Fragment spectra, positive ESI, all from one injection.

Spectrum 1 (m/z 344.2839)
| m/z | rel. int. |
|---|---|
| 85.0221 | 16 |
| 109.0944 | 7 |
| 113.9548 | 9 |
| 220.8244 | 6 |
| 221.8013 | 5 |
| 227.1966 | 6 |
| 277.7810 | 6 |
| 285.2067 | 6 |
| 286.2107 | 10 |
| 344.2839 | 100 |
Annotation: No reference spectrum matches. No confident formula. tR 603 s. Collision energy 15.

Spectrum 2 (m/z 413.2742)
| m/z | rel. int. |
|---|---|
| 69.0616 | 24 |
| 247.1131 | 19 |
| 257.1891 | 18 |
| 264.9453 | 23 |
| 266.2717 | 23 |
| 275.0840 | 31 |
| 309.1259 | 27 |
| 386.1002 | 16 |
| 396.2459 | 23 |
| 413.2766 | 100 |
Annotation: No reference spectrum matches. No confident formula. Precursor loses NH3 to 396.2459. tR 831 s. Collision energy 15.

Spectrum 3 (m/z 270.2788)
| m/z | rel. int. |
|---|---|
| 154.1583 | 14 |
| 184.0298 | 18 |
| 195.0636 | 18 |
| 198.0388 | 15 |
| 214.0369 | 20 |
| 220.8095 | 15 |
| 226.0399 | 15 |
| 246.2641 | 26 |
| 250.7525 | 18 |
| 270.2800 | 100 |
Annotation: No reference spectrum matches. No confident formula. tR 756 s. Collision energy 15.

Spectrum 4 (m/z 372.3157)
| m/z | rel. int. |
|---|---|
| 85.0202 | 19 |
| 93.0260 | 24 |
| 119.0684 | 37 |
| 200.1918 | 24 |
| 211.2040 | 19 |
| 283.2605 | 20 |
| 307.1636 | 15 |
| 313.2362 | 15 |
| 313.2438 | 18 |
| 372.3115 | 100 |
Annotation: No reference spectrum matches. No confident formula. Precursor loses C3H9N to 313.2438. tR 754 s. Collision energy 15.

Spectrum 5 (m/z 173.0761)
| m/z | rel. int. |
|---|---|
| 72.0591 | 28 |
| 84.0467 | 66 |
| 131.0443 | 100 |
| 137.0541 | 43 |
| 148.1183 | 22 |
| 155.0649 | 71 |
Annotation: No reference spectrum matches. No confident formula. Precursor loses H2O to 155.0649, 2 H2O to 137.0541. tR 463 s. Collision energy 15.

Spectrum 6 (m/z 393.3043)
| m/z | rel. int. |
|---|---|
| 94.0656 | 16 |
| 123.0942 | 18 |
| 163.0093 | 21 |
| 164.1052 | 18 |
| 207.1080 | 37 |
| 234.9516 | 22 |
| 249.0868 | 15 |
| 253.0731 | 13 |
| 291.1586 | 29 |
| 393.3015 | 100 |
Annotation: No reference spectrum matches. No confident formula. tR 838 s. Collision energy 15.

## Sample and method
Instrument: Waters SYNAPT G2-S
